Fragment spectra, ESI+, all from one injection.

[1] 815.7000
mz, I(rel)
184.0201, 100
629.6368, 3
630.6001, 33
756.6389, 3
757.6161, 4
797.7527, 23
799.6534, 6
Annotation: Best ion formula, uncertain: C47H96N2O6P+. A better scan would help confirm this. RT = 3864 s

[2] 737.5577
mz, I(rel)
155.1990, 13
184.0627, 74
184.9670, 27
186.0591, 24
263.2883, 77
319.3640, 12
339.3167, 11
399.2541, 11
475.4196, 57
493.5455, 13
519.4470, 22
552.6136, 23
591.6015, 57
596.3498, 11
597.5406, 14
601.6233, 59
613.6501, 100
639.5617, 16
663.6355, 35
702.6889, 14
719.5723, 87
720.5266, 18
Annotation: Best ion formula, uncertain: C42H78N2O6P+. A better scan would help confirm this. RT = 3870 s

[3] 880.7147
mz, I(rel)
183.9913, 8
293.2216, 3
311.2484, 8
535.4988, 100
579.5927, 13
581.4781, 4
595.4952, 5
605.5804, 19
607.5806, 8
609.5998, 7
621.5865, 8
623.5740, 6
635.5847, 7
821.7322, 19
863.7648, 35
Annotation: Likely the lipid PC O-44:4 (C52H98NO7P, [M+H]+). A better scan would help confirm this. RT = 3874 s.
Annotated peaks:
- 607.5806 C43H75O+
- 623.5740 C43H75O2+

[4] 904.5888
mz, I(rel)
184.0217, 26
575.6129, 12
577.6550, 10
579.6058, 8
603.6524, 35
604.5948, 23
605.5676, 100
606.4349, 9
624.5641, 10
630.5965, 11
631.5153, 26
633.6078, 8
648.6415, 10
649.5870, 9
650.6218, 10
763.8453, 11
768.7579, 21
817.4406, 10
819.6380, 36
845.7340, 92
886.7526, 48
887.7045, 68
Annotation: Best ion formula, uncertain: C47H87NO13P+. RT = 3879 s

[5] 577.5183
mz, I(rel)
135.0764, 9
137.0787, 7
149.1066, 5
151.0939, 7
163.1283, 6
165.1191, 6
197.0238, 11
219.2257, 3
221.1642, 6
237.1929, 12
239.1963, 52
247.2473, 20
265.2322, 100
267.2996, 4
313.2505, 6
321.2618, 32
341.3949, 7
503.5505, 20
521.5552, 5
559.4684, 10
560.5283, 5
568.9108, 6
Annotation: Best ion formula, uncertain: C37H69O4+. A better scan would help confirm this. Some main peaks are unassigned, so the spectrum may be mixed. RT = 3882 s

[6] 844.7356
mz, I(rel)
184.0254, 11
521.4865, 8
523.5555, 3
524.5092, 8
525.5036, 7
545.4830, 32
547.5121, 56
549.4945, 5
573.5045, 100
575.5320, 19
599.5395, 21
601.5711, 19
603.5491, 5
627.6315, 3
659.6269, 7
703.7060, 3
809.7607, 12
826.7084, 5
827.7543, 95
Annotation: Best ion formula, uncertain: C53H98NO6+. RT = 3888 s

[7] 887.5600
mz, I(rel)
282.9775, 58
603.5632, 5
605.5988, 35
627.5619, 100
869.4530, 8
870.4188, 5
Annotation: Tentatively the lipid PI 38:4 (C47H83O13P, [M+H]+). A better scan would help confirm this. RT = 3893 s.
Annotated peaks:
- 605.5988 C44H77+

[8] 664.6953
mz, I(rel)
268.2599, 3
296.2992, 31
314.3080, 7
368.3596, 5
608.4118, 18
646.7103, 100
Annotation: The ion is C44H90NO2+. A better scan would help confirm this. Some main peaks are unassigned, so the spectrum may be mixed. RT = 3897 s

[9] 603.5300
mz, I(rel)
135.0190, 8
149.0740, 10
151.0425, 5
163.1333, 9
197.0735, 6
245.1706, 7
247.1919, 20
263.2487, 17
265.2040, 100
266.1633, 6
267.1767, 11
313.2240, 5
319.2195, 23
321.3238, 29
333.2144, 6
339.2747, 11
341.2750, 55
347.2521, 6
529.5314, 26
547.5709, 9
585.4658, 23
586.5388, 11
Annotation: Best ion formula, uncertain: C39H71O4+. A better scan would help confirm this. Some main peaks are unassigned, so the spectrum may be mixed. RT = 3898 s

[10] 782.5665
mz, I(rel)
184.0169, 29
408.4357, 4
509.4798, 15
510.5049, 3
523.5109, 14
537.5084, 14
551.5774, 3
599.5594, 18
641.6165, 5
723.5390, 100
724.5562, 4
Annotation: Best ion formula, uncertain: C44H81NO8P+. RT = 3900 s

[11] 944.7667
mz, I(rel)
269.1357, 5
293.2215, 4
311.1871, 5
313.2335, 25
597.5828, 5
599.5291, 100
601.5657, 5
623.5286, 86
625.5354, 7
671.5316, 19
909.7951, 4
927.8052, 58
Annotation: Best ion formula, uncertain: C61H102NO6+. A better scan would help confirm this. RT = 3906 s.
Annotated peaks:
- 597.5828 C38H77O4+
- 599.5291 C39H69NO3+•
- 623.5286 C41H69NO3+•

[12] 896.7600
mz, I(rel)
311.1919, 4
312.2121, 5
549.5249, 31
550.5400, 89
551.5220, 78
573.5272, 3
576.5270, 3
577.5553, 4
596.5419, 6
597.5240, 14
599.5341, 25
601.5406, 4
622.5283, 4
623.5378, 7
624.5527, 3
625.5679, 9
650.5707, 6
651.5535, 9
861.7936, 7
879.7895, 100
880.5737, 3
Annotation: Best ion formula, uncertain: C57H100NO6+. The selected precursor is its M+2 isotope peak. RT = 3910 s

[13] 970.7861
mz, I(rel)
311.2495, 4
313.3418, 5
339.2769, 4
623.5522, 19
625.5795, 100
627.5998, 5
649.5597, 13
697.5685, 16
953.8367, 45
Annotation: The ion is C63H104NO6+. Likely class: Glycerolipids. A better scan would help confirm this. RT = 3912 s.
Annotated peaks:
- 623.5522 C46H71+
- 625.5795 C42H75NO2+•
- 649.5597 C47H71N+•

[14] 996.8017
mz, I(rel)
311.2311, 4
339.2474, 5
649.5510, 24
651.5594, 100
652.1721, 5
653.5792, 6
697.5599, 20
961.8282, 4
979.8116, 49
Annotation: Best ion formula, uncertain: C65H106NO6+. A better scan would help confirm this. RT = 3915 s.
Annotated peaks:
- 651.5594 C43H73NO3+•
- 697.5599 C44H75NO5+•

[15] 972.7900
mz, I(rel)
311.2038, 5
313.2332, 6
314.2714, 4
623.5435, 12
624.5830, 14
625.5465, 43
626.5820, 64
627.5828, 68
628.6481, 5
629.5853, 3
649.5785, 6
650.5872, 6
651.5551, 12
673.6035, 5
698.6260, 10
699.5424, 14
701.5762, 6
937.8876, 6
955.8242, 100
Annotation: The ion is C63H104NO6+. Likely class: Glycerolipids. The selected precursor is its M+2 isotope peak. RT = 3915 s

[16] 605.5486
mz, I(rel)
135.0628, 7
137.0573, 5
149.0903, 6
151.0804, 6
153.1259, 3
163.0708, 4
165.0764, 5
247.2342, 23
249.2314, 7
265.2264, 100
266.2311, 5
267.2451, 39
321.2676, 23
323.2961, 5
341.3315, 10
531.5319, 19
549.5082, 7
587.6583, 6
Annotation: Best ion formula, uncertain: C39H73O4+. A better scan would help confirm this. RT = 3917 s

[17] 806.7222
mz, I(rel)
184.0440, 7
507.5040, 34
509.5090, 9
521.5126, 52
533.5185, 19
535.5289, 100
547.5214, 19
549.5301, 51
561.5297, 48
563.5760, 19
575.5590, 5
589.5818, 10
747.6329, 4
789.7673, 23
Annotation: The ion is C50H96NO6+. A better scan would help confirm this. RT = 3921 s

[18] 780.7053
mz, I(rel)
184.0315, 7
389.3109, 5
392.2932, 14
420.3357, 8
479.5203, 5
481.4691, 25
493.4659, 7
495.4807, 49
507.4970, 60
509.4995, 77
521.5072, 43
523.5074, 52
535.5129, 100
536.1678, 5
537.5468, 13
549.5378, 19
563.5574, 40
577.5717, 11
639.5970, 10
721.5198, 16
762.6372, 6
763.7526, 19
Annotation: The ion is C48H94NO6+. A better scan would help confirm this. RT = 3923 s

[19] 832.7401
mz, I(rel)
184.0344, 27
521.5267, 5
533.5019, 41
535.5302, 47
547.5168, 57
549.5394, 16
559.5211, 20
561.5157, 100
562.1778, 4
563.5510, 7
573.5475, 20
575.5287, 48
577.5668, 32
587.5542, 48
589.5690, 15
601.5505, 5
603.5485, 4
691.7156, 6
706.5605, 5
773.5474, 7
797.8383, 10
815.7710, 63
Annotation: Best ion formula, uncertain: C52H98NO6+. A better scan would help confirm this. RT = 3930 s

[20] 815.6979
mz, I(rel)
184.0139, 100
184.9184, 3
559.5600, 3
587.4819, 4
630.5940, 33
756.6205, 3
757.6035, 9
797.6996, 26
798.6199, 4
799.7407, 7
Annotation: Best ion formula, uncertain: C47H96N2O6P+. A better scan would help confirm this. RT = 3932 s.
Annotated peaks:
- 630.5940 C38H81NO3P+ (C9H15NO3 lost)

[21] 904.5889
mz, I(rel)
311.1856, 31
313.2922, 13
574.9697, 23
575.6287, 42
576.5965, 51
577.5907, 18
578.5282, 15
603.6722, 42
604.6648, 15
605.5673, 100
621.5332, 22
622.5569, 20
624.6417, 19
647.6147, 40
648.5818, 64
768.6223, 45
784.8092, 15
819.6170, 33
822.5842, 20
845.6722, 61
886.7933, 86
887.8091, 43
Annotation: Best ion formula, uncertain: C47H87NO13P+. RT = 3939 s

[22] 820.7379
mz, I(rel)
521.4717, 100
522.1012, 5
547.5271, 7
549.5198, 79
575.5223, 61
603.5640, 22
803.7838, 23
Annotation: Best ion formula, uncertain: C51H98NO6+. RT = 3945 s

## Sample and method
Species: Homo sapiens
Instrument: LTQ Orbitrap Velos
Study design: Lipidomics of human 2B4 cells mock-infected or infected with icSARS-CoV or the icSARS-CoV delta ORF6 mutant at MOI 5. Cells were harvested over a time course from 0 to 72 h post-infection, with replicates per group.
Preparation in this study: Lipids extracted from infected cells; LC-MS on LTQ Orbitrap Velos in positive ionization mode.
Run details: dose: MOI 5; method: lipidomics, positive ionization, LTQ Orbitrap Velos; strain: 2B4; material: cells; time: 12 h post-infection; treatment: icSARS-CoV delta ORF6 mutant infection
Study: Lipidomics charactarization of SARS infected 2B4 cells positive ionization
Keywords: proteomics
MassIVE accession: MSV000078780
